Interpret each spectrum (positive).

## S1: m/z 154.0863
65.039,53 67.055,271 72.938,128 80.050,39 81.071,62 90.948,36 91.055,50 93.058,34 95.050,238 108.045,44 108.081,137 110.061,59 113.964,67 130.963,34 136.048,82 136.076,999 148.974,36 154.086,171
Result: Ion C8H12NO2+, likely [M+H]+ of C8H11NO2; structure open. Estimated probability 0.85. Energy setting: 27.5.
Annotated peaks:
- 154.086 = C8H12NO2+ (precursor)
- 136.076 = C8H10NO+ (H2O lost)
- 110.061 = C6H8NO+ (C2H4O lost)
- 108.081 = C7H10N+ (CH2O2 lost)
- 108.045 = C6H6NO+ (C2H6O lost)
- 95.050 = C6H7O+ (C2H5NO lost)
- 91.055 = C7H7+ (CH5NO2 lost)
- 81.071 = C6H9+ (C2H3NO2 lost)
- 67.055 = C5H7+ (C3H5NO2 lost)
- 65.039 = C5H5+ (C3H7NO2 lost)

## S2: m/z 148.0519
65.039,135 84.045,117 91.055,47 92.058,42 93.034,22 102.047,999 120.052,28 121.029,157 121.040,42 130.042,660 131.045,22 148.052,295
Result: Precursor loses H2O to 130.042, CH2O2 to 102.047. Low-mass fragments fit 84.045 C4H6NO+. No confident formula. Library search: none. Energy setting: 27.5.

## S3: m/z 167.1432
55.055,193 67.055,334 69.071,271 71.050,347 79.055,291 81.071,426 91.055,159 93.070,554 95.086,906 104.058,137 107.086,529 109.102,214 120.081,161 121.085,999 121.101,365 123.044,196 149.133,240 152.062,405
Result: Precursor loses H2O to 149.133, C2H6O to 121.101. Low-mass fragments fit 149.133 C11H17+, 121.101 C9H13+, 109.102 C8H13+, 107.086 C8H11+, 95.086 C7H11+, 93.070 C7H9+, 81.071 C6H9+, 79.055 C6H7+. No confident formula. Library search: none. Energy setting: 27.5.

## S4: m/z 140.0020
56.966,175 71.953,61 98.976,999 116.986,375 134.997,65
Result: Likely inorganic or metal-containing ion. Estimated probability 0.80. Energy setting: 27.5.

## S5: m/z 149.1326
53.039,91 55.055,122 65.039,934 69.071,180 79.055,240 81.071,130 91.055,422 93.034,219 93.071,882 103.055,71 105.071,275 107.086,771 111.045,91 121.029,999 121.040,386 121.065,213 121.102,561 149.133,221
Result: The ion is C11H17+. Estimated probability 1.00. Energy setting: 27.5.
Annotated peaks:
- 149.133 = C11H17+ (precursor)
- 121.102 = C9H13+ (C2H4 lost)
- 107.086 = C8H11+ (C3H6 lost)
- 105.071 = C8H9+ (C3H8 lost)
- 93.071 = C7H9+ (C4H8 lost)
- 91.055 = C7H7+ (C4H10 lost)
- 81.071 = C6H9+ (C5H8 lost)
- 79.055 = C6H7+ (C5H10 lost)
- 69.071 = C5H9+ (C6H8 lost)
- 65.039 = C5H5+ (C6H12 lost)
- 55.055 = C4H7+ (C7H10 lost)
- 53.039 = C4H5+ (C7H12 lost)

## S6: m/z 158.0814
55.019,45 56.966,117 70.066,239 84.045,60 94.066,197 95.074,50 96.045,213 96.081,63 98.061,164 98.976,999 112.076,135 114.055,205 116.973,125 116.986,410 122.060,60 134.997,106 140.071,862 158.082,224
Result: Ion C7H12NO3+, likely [M+H]+ of C7H11NO3; structure open. Estimated probability 0.76. Energy setting: 27.5.
Annotated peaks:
- 158.082 = C7H12NO3+ (precursor)
- 140.071 = C7H10NO2+ (H2O lost)
- 122.060 = C7H8NO+ (2 H2O lost)
- 114.055 = C5H8NO2+ (C2H4O lost)
- 112.076 = C6H10NO+ (CH2O2 lost)
- 98.061 = C5H8NO+ (C2H4O2 lost)
- 96.081 = C6H10N+ (CH2O3 lost)
- 96.045 = C5H6NO+ (C2H6O2 lost)
- 94.066 = C6H8N+ (CH2O2 + H2O lost)
- 84.045 = C4H6NO+ (C3H6O2 lost)
- 70.066 = C4H8N+ (C3H4O3 lost)
- 55.019 = C3H3O+ (C4H9NO2 lost)

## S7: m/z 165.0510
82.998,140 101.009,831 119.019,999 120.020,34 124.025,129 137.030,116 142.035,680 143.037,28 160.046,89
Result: Reads as magnesium adduct ion (MgC6H9N2O2+). Estimated probability 0.65. Energy setting: 27.5.

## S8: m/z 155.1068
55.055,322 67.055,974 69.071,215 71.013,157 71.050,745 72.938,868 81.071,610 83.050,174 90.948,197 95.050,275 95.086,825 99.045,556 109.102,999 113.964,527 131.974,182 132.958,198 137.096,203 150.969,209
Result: Ion C9H15O2+, likely [M+H]+ of C9H14O2; structure open. Estimated probability 0.80. Energy setting: 27.5.
Annotated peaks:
- 137.096 = C9H13O+ (H2O lost)
- 109.102 = C8H13+ (CH2O2 lost)
- 99.045 = C5H7O2+ (C4H8 lost)
- 95.086 = C7H11+ (C2H4O2 lost)
- 95.050 = C6H7O+ (C3H8O lost)
- 83.050 = C5H7O+ (C4H8O lost)
- 81.071 = C6H9+ (C3H6O2 lost)
- 71.050 = C4H7O+ (C5H8O lost)
- 71.013 = C3H3O2+ (C6H12 lost)
- 69.071 = C5H9+ (C4H6O2 lost)
- 67.055 = C5H7+ (C4H8O2 lost)
- 55.055 = C4H7+ (C5H8O2 lost)

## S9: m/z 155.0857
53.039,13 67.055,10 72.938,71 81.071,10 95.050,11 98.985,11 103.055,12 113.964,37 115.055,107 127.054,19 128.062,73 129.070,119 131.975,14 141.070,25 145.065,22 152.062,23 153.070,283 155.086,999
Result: The ion is C12H11+. Energy setting: 27.5.

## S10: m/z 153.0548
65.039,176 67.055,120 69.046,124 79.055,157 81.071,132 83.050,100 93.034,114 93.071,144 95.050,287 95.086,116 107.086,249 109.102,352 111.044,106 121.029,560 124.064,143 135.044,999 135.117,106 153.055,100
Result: Ion C8H9O3+, likely [M+H]+ of C8H8O3; structure open. Estimated probability 0.85. Energy setting: 27.5.
Annotated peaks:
- 153.055 = C8H9O3+ (precursor)
- 135.044 = C8H7O2+ (H2O lost)
- 121.029 = C7H5O2+ (CH4O lost)
- 111.044 = C6H7O2+ (C2H2O lost)
- 95.050 = C6H7O+ (C2H2O2 lost)
- 93.034 = C6H5O+ (C2H4O2 lost)
- 83.050 = C5H7O+ (C3H2O2 lost)
- 81.071 = C6H9+ (C2O3 lost)
- 79.055 = C6H7+ (C2H2O3 lost)
- 67.055 = C5H7+ (C3H2O3 lost)
- 65.039 = C5H5+ (C3H4O3 lost)
Ranked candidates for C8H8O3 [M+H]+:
- 2-(hydroxymethyl)benzoic acid, O=C(O)c1ccccc1CO: 14%
- Piperonyl alcohol, OCc1ccc2c(c1)OCO2: 4%
- Methyl salicylate, COC(=O)c1ccccc1O: 3%
- none of these: 79%

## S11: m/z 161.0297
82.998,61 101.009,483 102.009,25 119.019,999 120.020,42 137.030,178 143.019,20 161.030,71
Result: Reads as magnesium adduct ion (MgC4H9O5+). Estimated probability 0.83. Energy setting: 27.5.

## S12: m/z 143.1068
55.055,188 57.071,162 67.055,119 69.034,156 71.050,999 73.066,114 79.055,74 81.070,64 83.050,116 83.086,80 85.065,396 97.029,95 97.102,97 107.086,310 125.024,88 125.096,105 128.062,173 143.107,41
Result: Ion C8H15O2+, likely [M+H]+ of C8H14O2; structure open. Estimated probability 0.87. Energy setting: 27.5.
Annotated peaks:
- 143.107 = C8H15O2+ (precursor)
- 125.096 = C8H13O+ (H2O lost)
- 107.086 = C8H11+ (2 H2O lost)
- 97.102 = C7H13+ (CH2O2 lost)
- 85.065 = C5H9O+ (C3H6O lost)
- 83.086 = C6H11+ (C2H4O2 lost)
- 83.050 = C5H7O+ (C3H8O lost)
- 81.070 = C6H9+ (C2H6O2 lost)
- 79.055 = C6H7+ (C2H8O2 lost)
- 73.066 = C4H9O+ (C4H6O lost)
- 71.050 = C4H7O+ (C4H8O lost)
- 69.034 = C4H5O+ (C4H10O lost)
- 67.055 = C5H7+ (C3H8O2 lost)
- 57.071 = C4H9+ (C4H6O2 lost)
- 55.055 = C4H7+ (C4H8O2 lost)

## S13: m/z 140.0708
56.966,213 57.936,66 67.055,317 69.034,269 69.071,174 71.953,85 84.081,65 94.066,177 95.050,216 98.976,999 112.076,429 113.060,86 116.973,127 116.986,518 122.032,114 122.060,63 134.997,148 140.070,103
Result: The ion is C7H10NO2+. Some main peaks are unassigned, so the spectrum may be mixed. Energy setting: 27.5.

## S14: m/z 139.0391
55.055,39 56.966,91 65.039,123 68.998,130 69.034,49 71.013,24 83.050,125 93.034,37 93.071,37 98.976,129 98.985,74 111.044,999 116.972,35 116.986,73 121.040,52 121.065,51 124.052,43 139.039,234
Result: Ion C7H7O3+, likely [M+H]+ of C7H6O3; structure open. Estimated probability 0.89. Energy setting: 27.5.
Annotated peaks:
- 139.039 = C7H7O3+ (precursor)
- 111.044 = C6H7O2+ (CO lost)
- 83.050 = C5H7O+ (C2O2 lost)
- 69.034 = C4H5O+ (C3H2O2 lost)
- 68.998 = C3HO2+ (C4H6O lost)
- 65.039 = C5H5+ (C2H2O3 lost)
Ranked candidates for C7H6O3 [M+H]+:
- COC1=CC(=O)C=CC1=O: 12%
- 4-methoxycyclohexa-3,5-diene-1,2-dione, COC1=CC(=O)C(=O)C=C1: 9%
- 3-methoxy-[1,2]benzoquinone, COC1=CC=CC(=O)C1=O: 7%
- 2-hydroxy-5-methylcyclohexa-2,5-diene-1,4-dione, CC1=CC(=O)C(O)=CC1=O: 5%
- 4-(hydroxymethyl)cyclohexa-3,5-diene-1,2-dione, O=C1C=CC(CO)=CC1=O: 4%
- none of these: 63%

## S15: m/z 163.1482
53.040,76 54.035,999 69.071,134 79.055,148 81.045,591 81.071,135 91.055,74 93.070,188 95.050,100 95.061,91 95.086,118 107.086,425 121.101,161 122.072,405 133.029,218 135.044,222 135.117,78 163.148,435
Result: Ion formula probably C12H19+. This spectrum alone may not be enough to confirm it. Energy setting: 27.5.

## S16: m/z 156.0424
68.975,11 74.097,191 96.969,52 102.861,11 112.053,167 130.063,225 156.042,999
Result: Precursor loses CO2 to 112.053, C3H9N to 96.969. No confident formula. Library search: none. Energy setting: 27.5.

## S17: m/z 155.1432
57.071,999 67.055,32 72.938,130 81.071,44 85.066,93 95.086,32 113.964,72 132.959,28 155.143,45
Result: Ion C10H19O+, likely [M+H]+ of C10H18O; structure open. Estimated probability 0.84. Energy setting: 27.5.
Annotated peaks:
- 155.143 = C10H19O+ (precursor)
- 85.066 = C5H9O+ (C5H10 lost)
- 81.071 = C6H9+ (C4H10O lost)
- 57.071 = C4H9+ (C6H10O lost)

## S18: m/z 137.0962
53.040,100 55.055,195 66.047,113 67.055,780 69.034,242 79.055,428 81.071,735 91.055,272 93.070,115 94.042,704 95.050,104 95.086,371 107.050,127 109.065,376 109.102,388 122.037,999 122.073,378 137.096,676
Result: Ion C9H13O+, likely [M+H]+ of C9H12O; structure open. Estimated probability 0.95. Energy setting: 27.5.
Annotated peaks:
- 137.096 = C9H13O+ (precursor)
- 122.073 = C8H10O+•
- 109.102 = C8H13+ (CO lost)
- 109.065 = C7H9O+ (C2H4 lost)
- 107.050 = C7H7O+ (C2H6 lost)
- 95.086 = C7H11+ (C2H2O lost)
- 95.050 = C6H7O+ (C3H6 lost)
- 94.042 = C6H6O+•
- 93.070 = C7H9+ (C2H4O lost)
- 91.055 = C7H7+ (C2H6O lost)
- 81.071 = C6H9+ (C3H4O lost)
- 79.055 = C6H7+ (C3H6O lost)
- 69.034 = C4H5O+ (C5H8 lost)
- 67.055 = C5H7+ (C4H6O lost)
- 55.055 = C4H7+ (C5H6O lost)
- 53.040 = C4H5+ (C5H8O lost)
Ranked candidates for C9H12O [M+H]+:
- Mesitol, Cc1cc(C)c(O)c(C)c1: 40%
- 2,4,4-trimethylcyclohexa-2,5-dien-1-one, CC1=CC(C)(C)C=CC1=O: 20%
- 2,3,6-Trimethylphenol, Cc1ccc(C)c(O)c1C: 6%
- 3,4,5-trimethylphenol, Cc1cc(O)cc(C)c1C: 5%
- 2,3,5-trimethylphenol, Cc1cc(C)c(C)c(O)c1: 4%
- none of these: 25%

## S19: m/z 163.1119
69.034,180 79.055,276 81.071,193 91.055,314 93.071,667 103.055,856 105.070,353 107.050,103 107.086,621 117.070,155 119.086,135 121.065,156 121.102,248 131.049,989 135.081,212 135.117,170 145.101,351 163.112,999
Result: The ion is C11H15O+. Estimated probability 1.00. Energy setting: 27.5.
Annotated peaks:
- 163.112 = C11H15O+ (precursor)
- 145.101 = C11H13+ (H2O lost)
- 135.117 = C10H15+ (CO lost)
- 135.081 = C9H11O+ (C2H4 lost)
- 121.102 = C9H13+ (C2H2O lost)
- 121.065 = C8H9O+ (C3H6 lost)
- 119.086 = C9H11+ (C2H4O lost)
- 117.070 = C9H9+ (C2H6O lost)
- 107.086 = C8H11+ (C3H4O lost)
- 107.050 = C7H7O+ (C4H8 lost)
- 105.070 = C8H9+ (C3H6O lost)
- 103.055 = C8H7+ (C3H8O lost)
- 93.071 = C7H9+ (C4H6O lost)
- 91.055 = C7H7+ (C4H8O lost)
- 81.071 = C6H9+ (C5H6O lost)
- 79.055 = C6H7+ (C5H8O lost)
- 69.034 = C4H5O+ (C7H10 lost)

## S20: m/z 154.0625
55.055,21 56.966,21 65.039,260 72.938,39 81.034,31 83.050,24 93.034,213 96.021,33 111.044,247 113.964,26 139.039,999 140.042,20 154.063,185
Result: Low-mass fragments fit 139.039 C7H7O3+, 111.044 C6H7O2+, 93.034 C6H5O+. No confident formula. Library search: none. Energy setting: 27.5.

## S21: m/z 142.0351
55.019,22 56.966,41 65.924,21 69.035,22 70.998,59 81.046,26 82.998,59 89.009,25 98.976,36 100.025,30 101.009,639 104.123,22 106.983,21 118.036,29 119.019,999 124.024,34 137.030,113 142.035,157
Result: Reads as magnesium adduct ion (MgC4H8NO3+). Estimated probability 0.95. Energy setting: 27.5.

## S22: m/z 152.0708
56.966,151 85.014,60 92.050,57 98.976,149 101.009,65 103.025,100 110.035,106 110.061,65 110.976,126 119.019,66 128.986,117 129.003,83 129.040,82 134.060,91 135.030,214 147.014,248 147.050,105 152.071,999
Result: Ion C8H10NO2+, likely [M+H]+ of C8H9NO2; structure open. Energy setting: 27.5.

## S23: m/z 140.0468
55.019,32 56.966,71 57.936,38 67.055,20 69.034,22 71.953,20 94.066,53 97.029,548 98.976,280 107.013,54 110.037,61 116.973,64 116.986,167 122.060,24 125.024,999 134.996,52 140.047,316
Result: Low-mass fragments fit 125.024 C6H5O3+, 97.029 C5H5O2+. Tentative formulas, best first: C3H11NO3P+, score 0.17. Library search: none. Energy setting: 27.5.

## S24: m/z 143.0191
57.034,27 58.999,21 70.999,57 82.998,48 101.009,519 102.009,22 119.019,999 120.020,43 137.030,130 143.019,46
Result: Reads as magnesium adduct ion (MgC4H7O4+). Estimated probability 0.52. Energy setting: 27.5.

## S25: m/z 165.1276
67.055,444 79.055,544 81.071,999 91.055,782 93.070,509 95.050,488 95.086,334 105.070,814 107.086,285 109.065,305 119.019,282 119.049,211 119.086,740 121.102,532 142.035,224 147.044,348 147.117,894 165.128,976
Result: Ion C11H17O+, likely [M+H]+ of C11H16O; structure open. Estimated probability 0.80. Energy setting: 27.5.
Annotated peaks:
- 165.128 = C11H17O+ (precursor)
- 147.117 = C11H15+ (H2O lost)
- 121.102 = C9H13+ (C2H4O lost)
- 119.086 = C9H11+ (C2H6O lost)
- 109.065 = C7H9O+ (C4H8 lost)
- 107.086 = C8H11+ (C3H6O lost)
- 105.070 = C8H9+ (C3H8O lost)
- 95.086 = C7H11+ (C4H6O lost)
- 95.050 = C6H7O+ (C5H10 lost)
- 93.070 = C7H9+ (C4H8O lost)
- 91.055 = C7H7+ (C4H10O lost)
- 81.071 = C6H9+ (C5H8O lost)
- 79.055 = C6H7+ (C5H10O lost)
- 67.055 = C5H7+ (C6H10O lost)
Ranked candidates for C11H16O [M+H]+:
- bicyclo[5.3.1]undec-7-en-2-one, O=C1CCCCC2=CCCC1C2: 10%
- none of these: 90%

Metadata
Source given for the study: Helianthus annuus
Mass spectrometer: Q Exactive
Title: Reference metabolome of Helianthus annuus, several tissues, redundant spectra removed
